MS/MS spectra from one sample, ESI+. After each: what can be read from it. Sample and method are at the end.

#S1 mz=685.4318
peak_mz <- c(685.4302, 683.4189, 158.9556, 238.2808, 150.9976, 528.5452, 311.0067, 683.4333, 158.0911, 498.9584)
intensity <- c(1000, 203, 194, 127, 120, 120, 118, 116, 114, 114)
Tentative composition C42H63NaO4P+. Another ion of the same compound would help confirm this. RT 540 s.

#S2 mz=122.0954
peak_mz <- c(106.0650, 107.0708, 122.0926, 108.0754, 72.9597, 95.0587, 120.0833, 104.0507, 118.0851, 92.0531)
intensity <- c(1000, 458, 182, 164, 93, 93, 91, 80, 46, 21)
C8H12N+; most likely C8H11N as [M+H]+. No structure assigned. A better scan would help confirm this. (p = 0.85). RT 542 s.
Annotated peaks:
- 106.0650 = C7H8N+ (loss of CH4)
Ranked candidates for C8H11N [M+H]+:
- N,N-Dimethylaniline, CN(C)c1ccccc1 0.18
- not listed 0.82

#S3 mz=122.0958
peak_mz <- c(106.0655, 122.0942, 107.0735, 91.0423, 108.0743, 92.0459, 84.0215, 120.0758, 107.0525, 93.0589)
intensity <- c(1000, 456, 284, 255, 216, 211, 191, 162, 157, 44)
C8H12N+; most likely C8H11N as [M+H]+. No structure assigned. (p = 0.77). RT 543 s.
Annotated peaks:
- 106.0655 = C7H8N+ (loss of CH4)
- 122.0942 = C8H12N+ (precursor)
Ranked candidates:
- N,N-Dimethylaniline, CN(C)c1ccccc1 as [M+H]+ 0.09
- 1,2,5-trimethylpyridin-1-ium, Cc1ccc(C)[n+](C)c1 as [M]+ 0.05
- not listed 0.86

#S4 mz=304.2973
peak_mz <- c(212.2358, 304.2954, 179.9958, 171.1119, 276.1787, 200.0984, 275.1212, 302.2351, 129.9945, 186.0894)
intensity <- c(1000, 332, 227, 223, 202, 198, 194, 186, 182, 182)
Tentatively Benzododecinium, CCCCCCCCCCCC[N+](C)(C)Cc1ccccc1 or a related isomer (C21H38N, [M]+). Much of the strong signal is not assigned to this ion. RT 544 s.

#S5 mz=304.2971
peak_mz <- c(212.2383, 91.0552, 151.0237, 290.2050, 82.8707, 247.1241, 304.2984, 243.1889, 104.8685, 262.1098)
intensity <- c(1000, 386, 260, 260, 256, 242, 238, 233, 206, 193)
Tentatively Benzododecinium, CCCCCCCCCCCC[N+](C)(C)Cc1ccccc1 or a related isomer (C21H38N, [M]+). Much of the strong signal is not assigned to this ion. RT 546 s.

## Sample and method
Acquired on: maXis
Study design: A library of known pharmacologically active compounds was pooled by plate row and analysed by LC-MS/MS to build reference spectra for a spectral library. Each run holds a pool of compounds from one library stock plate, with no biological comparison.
Sample: run type: standard; dose: 10 µM; extract: methanol
Dataset: NIH Pharmacologically Active Library
Accession: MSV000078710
